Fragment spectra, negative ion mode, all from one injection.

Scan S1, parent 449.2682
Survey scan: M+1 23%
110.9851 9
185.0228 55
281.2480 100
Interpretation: C22H42O7P-; most likely C22H43O7P as [M-H]-. No structure assigned. Class: Glycerophospholipids. RT = 9.1 min Collision energy 30.
Possible structures for C22H43O7P [M-H]- (probability): CCCCCCCCC=CCCCCCCCC(=O)OCC(O)COP(=O)(O)OC: 0.47; CCCCCCCCC=CCCCCCCCC(=O)OC(CO)COP(=O)(O)OC: 0.17; (2-methoxy-3-phosphonooxypropyl) (Z)-octadec-9-enoate, CCCCCCCCC=CCCCCCCCC(=O)OCC(COP(=O)(O)O)OC: 0.04; not listed: 0.32
Annotated peaks: 110.9851: CH4O4P-; 281.2480: C18H33O2- (C4H9O5P lost)

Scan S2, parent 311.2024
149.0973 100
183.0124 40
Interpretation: C21H27O2-; most likely C21H28O2 as [M-H]-. No structure assigned. RT = 9.2 min Collision energy 30.
Possible structures for C21H28O2 [M-H]- (probability): 2-[(3,5-diethyl-2-hydroxyphenyl)methyl]-4,6-diethylphenol, CCc1cc(CC)c(O)c(Cc2cc(CC)cc(CC)c2O)c1: 0.10; Cc1cc(Cc2cc(C)c(C(C)C)cc2O)c(O)cc1C(C)C: 0.07; 2-tert-butyl-6-[(3-tert-butyl-2-hydroxyphenyl)methyl]phenol, CC(C)(C)c1cccc(Cc2cccc(C(C)(C)C)c2O)c1O: 0.06; 4-tert-butyl-2-[(5-tert-butyl-2-hydroxyphenyl)methyl]phenol, CC(C)(C)c1ccc(O)c(Cc2cc(C(C)(C)C)ccc2O)c1: 0.06; not listed: 0.71
Annotated peaks: 149.0973: C10H13O- (C11H14O lost)

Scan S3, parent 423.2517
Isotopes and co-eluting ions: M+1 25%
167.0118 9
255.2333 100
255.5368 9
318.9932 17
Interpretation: Ion formula probably C20H40O7P-. RT = 9.2 min Collision energy 30.
Possible structures for C20H41O7P [M-H]- (probability): CCCCCCCCCCCCCCCC(=O)OCC(O)COP(=O)(O)OC: 0.37; (2-methoxy-3-phosphonooxypropyl) hexadecanoate, CCCCCCCCCCCCCCCC(=O)OCC(COP(=O)(O)O)OC: 0.07; (4-hexadecanoyloxy-4,4-dihydroxybutyl)phosphonic acid, CCCCCCCCCCCCCCCC(=O)OC(O)(O)CCCP(=O)(O)O: 0.06; not listed: 0.50
Annotated peaks: 167.0118: C4H8O5P-; 255.2333: C16H31O2- (C4H9O5P lost)

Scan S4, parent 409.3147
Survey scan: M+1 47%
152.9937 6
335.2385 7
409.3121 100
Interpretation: Ion formula probably C28H41O2-. RT = 9.2 min Collision energy 30.
Annotated peaks: 335.2385: C24H31O- (C4H10O lost); 409.3121: precursor

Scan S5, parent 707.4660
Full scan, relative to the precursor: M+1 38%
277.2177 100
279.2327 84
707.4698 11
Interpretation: C40H68O8P-; most likely C40H69O8P as [M-H]-. No structure assigned. Class: Glycerophospholipids. RT = 9.2 min Collision energy 30.
Possible structures for C40H69O8P [M-H]- (probability): CCCCCC=CCC=CCC=CCCCCC(=O)OCC(COP(=O)(O)OC)OC(=O)CCCCCCCC=CCC=CCCCCC (in silico): 0.16; not listed: 0.84
Annotated peaks: 277.2177: C18H29O2-; 279.2327: C18H31O2-; 707.4698: precursor

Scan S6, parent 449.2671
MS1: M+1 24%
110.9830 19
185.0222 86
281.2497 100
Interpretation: Ion formula probably C22H42O7P-. This scan alone may not settle the call. RT = 9.3 min Collision energy 30.

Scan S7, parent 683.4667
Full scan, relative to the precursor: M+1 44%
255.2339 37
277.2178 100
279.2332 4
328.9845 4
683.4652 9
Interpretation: C38H68O8P-; most likely C38H69O8P as [M-H]-. No structure assigned. Class: Glycerophospholipids. RT = 9.1 min Collision energy 30.
Possible structures for C38H69O8P [M-H]- (probability): CCC=CCC=CCC=CCCCCCCCC(=O)OC(COC(=O)CCCCCCCCCCCCCCC)COP(=O)(O)OC: 0.28; CCC=CCC=CCC=CCCCCCCCC(=O)OCC(COP(=O)(O)OC)OC(=O)CCCCCCCCCCCCCCC (in silico): 0.04; not listed: 0.68
Annotated peaks: 277.2178: C18H29O2-; 683.4652: precursor

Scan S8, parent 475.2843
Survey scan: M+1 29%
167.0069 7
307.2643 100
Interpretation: C24H44O7P-; most likely C24H45O7P as [M-H]-. No structure assigned. RT = 9.3 min Collision energy 30.
Possible structures for C24H45O7P [M-H]- (probability): CCCCCC=CCC=CCCCCCCCCCC(=O)OCC(O)COP(=O)(O)OC (in silico): 0.13; not listed: 0.87
Annotated peaks: 307.2643: C20H35O2- (C4H9O5P lost)

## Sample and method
Organism or sample type: Ipomoea batatas
MS platform: Shimadzu LCMS-9030
Preparation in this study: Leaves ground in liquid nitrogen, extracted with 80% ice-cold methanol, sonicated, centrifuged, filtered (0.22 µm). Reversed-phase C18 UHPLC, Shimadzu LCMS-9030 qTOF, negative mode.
Sample metadata: method: reversed-phase C18, negative mode, Shimadzu LCMS-9030 qTOF; extract: 80% methanol; material: leaves; strain: Jane
Study: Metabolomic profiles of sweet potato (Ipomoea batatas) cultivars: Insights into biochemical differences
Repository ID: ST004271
